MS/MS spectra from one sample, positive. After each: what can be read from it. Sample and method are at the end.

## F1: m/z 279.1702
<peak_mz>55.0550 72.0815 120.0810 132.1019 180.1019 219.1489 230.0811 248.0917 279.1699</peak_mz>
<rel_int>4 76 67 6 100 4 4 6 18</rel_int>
Tentatively COC(=O)C(Cc1ccccc1)NC(=O)C(N)C(C)C or a related isomer (C15H22N2O3, [M+H]+). Class: Carboxylic acids and derivatives. Confidence 0.59. RT 191 s.
Structure candidates for C15H22N2O3 [M+H]+, most likely first: COC(=O)C(Cc1ccccc1)NC(=O)C(N)C(C)C: 59%; methyl 2-(2-aminopentanoylamino)-3-phenylpropanoate, CCCC(N)C(=O)NC(Cc1ccccc1)C(=O)OC: 8%; none of these: 33%

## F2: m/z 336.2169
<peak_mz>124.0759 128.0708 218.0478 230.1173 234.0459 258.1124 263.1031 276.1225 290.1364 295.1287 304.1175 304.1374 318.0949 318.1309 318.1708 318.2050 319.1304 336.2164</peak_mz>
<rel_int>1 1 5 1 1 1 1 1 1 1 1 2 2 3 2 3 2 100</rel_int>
Tentative composition C19H30NO4+. RT 183 s.

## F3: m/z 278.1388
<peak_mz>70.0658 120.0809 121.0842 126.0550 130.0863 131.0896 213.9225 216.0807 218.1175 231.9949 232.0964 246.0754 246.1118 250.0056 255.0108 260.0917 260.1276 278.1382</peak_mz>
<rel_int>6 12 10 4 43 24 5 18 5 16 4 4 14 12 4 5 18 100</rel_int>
Likely formula C15H19NO4 ([M+H]+, ion C15H20NO4+). RT 177 s.

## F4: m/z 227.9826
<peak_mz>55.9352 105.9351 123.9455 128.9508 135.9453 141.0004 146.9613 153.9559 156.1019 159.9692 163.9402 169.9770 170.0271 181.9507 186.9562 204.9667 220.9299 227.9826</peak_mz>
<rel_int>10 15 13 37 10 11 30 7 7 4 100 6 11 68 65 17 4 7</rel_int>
Likely inorganic or metal-containing ion. Confidence 0.80. RT 187 s.

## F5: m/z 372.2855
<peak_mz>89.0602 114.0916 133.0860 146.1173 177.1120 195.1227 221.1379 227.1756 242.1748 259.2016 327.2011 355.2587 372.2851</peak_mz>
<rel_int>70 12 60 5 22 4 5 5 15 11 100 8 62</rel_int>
Tentative composition C19H38N3O4+. Confidence 0.59. RT 176 s.

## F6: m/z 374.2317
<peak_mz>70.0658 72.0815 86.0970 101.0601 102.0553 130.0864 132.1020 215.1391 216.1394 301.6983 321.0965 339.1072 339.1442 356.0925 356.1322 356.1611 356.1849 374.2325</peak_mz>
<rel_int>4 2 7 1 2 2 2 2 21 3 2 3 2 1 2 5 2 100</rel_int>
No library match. Candidate ion formulas, none certain: C22H32NO4+ (score 0.31, explains 38%). Small ions: 132.1020 C6H14NO2+, 130.0864 C6H12NO2+, 102.0553 C4H8NO2+, 101.0601 C5H9O2+, 86.0970 C5H12N+. Commonly read as 86.0970 (leucine or isoleucine immonium), though other structures fit. RT 190 s.

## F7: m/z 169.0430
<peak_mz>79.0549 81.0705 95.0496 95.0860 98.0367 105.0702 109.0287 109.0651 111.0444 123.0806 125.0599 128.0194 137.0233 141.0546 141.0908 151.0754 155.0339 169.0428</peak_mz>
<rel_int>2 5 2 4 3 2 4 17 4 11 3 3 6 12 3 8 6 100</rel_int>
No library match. No formula scored well. Small ions: 109.0651 C7H9O+, 105.0702 C8H9+, 95.0496 C6H7O+, 81.0705 C6H9+, 79.0549 C6H7+. RT 179 s.

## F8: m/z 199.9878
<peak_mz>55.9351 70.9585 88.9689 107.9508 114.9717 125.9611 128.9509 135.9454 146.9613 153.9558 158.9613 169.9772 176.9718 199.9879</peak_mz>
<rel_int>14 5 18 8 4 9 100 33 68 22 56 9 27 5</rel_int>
Likely inorganic or metal-containing ion. Confidence 0.80. RT 185 s.

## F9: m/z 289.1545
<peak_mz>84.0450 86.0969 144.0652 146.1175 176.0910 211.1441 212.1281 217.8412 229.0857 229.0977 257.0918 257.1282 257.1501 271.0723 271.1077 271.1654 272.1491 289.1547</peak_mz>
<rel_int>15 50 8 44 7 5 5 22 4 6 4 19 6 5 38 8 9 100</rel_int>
Likely formula C16H20N2O3 ([M+H]+, ion C16H21N2O3+). Confidence 0.74. RT 181 s.

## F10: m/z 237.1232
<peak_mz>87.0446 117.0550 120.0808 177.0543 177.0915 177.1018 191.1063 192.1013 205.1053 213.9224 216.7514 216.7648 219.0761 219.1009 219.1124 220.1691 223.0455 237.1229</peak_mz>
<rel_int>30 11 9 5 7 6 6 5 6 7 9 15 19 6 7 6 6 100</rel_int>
Composition C12H17N2O3+; not identified further. A better scan would help confirm this. RT 183 s.

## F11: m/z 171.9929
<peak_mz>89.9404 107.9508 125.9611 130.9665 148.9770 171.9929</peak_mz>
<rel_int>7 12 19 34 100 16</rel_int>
Likely inorganic or metal-containing ion. Confidence 0.80. RT 192 s.

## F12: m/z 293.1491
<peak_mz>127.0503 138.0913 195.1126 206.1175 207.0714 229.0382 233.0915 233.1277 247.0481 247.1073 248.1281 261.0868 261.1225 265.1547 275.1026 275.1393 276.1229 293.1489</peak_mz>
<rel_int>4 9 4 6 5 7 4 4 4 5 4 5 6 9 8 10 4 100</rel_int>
Tentative composition C15H21N2O4+. Confidence 0.81. RT 182 s.

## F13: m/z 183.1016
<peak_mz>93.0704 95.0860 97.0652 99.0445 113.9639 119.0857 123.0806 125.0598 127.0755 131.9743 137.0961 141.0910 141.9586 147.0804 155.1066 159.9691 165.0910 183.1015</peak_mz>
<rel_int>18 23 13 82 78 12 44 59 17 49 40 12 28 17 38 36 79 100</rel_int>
Likely formula C10H14O3 ([M+H]+, ion C10H15O3+). Confidence 0.84. RT 181 s.

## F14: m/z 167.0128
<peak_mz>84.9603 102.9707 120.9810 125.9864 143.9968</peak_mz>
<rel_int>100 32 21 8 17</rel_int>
Likely inorganic or metal-containing ion. Confidence 0.80. RT 180 s.

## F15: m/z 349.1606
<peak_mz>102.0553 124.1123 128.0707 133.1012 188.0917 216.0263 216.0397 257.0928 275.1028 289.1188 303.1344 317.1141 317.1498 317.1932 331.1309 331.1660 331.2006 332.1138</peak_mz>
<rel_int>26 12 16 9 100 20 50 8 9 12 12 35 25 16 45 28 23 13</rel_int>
Tentatively O=C(O)CCN(CCC(=O)O)CCN(CCC(=O)O)CCC(=O)O or a related isomer (C14H24N2O8, [M+H]+). RT 193 s.

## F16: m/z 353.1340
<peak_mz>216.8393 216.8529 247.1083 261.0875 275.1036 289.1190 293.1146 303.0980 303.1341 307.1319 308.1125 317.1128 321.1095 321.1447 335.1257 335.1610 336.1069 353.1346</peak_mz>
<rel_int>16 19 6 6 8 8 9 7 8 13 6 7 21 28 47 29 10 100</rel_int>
Tentative composition C16H21N2O7+. A better scan would help confirm this. RT 182 s.

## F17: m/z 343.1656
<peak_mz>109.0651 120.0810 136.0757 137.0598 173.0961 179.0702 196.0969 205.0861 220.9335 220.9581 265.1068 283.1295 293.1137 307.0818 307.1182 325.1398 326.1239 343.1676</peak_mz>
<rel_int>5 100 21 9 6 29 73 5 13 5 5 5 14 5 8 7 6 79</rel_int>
Tentative composition C19H23N2O4+. Confidence 0.61. RT 199 s.

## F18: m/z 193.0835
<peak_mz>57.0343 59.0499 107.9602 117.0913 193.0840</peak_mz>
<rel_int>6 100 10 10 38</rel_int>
Tentative composition C9H14NaO3+. This spectrum alone may not be enough to confirm it. Confidence 0.57. RT 191 s.

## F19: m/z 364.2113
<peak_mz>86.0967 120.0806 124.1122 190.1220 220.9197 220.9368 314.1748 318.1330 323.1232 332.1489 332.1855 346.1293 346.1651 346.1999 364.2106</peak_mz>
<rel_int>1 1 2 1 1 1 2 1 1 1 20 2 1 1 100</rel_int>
Likely formula C20H29NO5 ([M+H]+, ion C20H30NO5+). Confidence 0.80. RT 179 s.

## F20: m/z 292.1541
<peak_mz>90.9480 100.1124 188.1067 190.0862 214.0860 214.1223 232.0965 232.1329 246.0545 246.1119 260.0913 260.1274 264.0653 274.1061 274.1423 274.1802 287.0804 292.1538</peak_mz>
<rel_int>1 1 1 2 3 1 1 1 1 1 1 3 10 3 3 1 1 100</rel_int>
Tentative composition C16H22NO4+. RT 194 s.

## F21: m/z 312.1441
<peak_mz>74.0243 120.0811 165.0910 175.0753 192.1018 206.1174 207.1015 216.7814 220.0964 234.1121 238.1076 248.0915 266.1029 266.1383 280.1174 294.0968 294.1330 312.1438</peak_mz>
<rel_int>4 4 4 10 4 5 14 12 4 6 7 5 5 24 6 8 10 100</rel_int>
Likely formula C15H21NO6 ([M+H]+, ion C15H22NO6+). Confidence 0.87. RT 197 s.
Structure candidates for C15H21NO6 [M+H]+, most likely first: Domoic acid, CC(=CC=CC(C)C(=O)O)C1CNC(C(=O)O)C1CC(=O)O: 21%; none of these: 79%

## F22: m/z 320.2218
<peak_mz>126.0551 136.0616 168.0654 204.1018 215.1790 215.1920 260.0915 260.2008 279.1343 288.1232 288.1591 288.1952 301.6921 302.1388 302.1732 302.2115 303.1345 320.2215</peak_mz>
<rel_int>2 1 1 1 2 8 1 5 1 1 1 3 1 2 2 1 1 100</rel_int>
Tentative composition C19H30NO3+. RT 185 s.

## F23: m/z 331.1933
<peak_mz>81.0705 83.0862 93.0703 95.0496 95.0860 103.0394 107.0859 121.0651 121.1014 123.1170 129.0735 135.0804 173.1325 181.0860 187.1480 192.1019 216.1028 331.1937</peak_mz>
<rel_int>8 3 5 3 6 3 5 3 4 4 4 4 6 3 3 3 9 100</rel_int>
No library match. No formula scored well. Small ions: 173.1325 C13H17+, 107.0859 C8H11+, 95.0860 C7H11+, 93.0703 C7H9+, 81.0705 C6H9+. RT 199 s.

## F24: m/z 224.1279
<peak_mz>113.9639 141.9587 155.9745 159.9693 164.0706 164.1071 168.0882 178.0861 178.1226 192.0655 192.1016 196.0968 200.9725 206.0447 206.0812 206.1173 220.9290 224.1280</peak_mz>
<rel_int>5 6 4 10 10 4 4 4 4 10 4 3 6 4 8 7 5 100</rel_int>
Composition C12H18NO3+; not identified further. RT 198 s.

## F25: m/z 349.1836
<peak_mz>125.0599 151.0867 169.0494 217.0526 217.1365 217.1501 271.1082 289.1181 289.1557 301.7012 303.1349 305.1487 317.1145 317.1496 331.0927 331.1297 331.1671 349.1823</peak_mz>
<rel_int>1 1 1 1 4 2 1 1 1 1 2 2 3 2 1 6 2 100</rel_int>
Composition C14H30NaO8+; not identified further. Another ion of the same compound would help confirm this. RT 178 s.

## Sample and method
Source given for the study: Synechococcus and Environmental
Instrument: Q-Exactive HF
Preparation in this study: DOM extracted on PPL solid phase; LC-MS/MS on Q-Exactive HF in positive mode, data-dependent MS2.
Method: Q-Exactive HF, positive mode, MS2
Study: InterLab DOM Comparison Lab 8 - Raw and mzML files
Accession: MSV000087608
